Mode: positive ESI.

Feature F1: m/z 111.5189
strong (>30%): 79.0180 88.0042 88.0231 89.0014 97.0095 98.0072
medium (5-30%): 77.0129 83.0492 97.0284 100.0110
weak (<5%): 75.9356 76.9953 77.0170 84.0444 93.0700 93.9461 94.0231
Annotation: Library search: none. No confident formula. It comes off at 47 s.

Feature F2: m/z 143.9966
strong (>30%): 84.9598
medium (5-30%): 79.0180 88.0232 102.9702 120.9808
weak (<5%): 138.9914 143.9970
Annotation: Likely calcium adduct ion: CaC3H6NO3+. Confidence 0.58. It comes off at 44 s.

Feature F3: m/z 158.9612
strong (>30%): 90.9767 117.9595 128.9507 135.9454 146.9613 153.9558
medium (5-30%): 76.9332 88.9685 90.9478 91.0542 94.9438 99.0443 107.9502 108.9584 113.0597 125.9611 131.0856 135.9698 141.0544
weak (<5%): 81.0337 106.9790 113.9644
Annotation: Likely inorganic or metal-containing ion. Confidence 0.80. It comes off at 58 s.

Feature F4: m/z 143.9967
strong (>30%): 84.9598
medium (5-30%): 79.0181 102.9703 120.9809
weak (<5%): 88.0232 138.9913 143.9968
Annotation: Likely calcium adduct ion: CaC3H6NO3+. Confidence 0.58. It comes off at 63 s.

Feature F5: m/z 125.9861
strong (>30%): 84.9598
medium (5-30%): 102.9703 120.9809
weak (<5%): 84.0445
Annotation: Likely calcium adduct ion: CaC3H4NO2+. Confidence 0.65. It comes off at 62 s.

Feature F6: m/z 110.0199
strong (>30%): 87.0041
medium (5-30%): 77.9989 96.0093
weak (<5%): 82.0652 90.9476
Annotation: Likely magnesium adduct ion: MgC2H4N3O+. A better scan would help confirm this. Confidence 0.90. It comes off at 55 s.

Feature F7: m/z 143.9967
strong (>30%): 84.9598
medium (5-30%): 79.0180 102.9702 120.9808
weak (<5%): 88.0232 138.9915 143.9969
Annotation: Likely calcium adduct ion: CaC3H6NO3+. Confidence 0.58. It comes off at 56 s.

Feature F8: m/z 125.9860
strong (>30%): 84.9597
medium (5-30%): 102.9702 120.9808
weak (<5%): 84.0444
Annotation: Likely calcium adduct ion: CaC3H4NO2+. Confidence 0.65. It comes off at 45 s.

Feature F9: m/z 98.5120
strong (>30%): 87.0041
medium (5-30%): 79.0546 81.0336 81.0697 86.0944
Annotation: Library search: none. No confident formula. It comes off at 43 s.

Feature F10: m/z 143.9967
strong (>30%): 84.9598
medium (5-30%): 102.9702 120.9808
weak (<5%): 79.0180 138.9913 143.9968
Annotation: Likely inorganic or metal-containing ion. Confidence 0.80. It comes off at 51 s.

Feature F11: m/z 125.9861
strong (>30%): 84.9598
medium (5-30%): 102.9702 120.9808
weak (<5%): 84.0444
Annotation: Likely calcium adduct ion: CaC3H4NO2+. Confidence 0.65. It comes off at 50 s.

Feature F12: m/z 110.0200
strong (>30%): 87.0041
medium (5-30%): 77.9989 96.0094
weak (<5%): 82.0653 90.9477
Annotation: Likely magnesium adduct ion: MgC2H4N3O+. Confidence 0.92. It comes off at 61 s.

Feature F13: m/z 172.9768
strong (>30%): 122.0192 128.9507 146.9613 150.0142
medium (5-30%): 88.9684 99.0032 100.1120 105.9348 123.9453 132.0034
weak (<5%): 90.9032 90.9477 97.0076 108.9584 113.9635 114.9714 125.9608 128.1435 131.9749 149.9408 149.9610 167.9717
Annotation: Likely inorganic or metal-containing ion. Confidence 0.80. It comes off at 54 s.

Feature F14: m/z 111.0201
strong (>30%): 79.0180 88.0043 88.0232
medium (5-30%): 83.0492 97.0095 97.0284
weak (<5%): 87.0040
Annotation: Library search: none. No confident formula. It comes off at 57 s.

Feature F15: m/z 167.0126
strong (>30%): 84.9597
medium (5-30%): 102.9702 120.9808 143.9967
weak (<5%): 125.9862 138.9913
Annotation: Likely inorganic or metal-containing ion. Confidence 0.80. It comes off at 58 s.

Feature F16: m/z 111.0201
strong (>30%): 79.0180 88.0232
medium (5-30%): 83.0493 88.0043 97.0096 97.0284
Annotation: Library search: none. No confident formula. It comes off at 51 s.

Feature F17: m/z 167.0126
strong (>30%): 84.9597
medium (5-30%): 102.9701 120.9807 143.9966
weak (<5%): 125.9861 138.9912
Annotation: Likely inorganic or metal-containing ion. Confidence 0.80. It comes off at 47 s.

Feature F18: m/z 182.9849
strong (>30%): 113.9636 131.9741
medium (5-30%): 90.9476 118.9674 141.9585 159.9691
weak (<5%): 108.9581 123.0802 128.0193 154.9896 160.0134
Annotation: Likely inorganic or metal-containing ion. A better scan would help confirm this. Confidence 0.77. It comes off at 46 s.

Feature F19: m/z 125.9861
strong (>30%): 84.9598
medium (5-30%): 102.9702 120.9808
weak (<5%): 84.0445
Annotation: Likely calcium adduct ion: CaC3H4NO2+. Confidence 0.65. It comes off at 56 s.

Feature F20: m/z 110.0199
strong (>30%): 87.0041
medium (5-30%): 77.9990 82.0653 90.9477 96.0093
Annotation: Likely magnesium adduct ion: MgC2H4N3O+. A better scan would help confirm this. Confidence 0.90. It comes off at 49 s.

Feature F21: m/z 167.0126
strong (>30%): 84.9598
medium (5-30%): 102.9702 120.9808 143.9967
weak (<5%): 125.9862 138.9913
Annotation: Likely inorganic or metal-containing ion. Confidence 0.80. It comes off at 53 s.

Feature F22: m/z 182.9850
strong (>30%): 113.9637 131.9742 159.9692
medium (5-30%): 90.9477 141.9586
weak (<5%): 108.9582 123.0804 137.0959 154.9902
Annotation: Likely inorganic or metal-containing ion. Confidence 0.80. It comes off at 58 s.

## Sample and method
Mass spectrometer: Q Exactive
Sample: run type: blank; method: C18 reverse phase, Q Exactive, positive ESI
Study: Lab ETNP 2017 and 2018
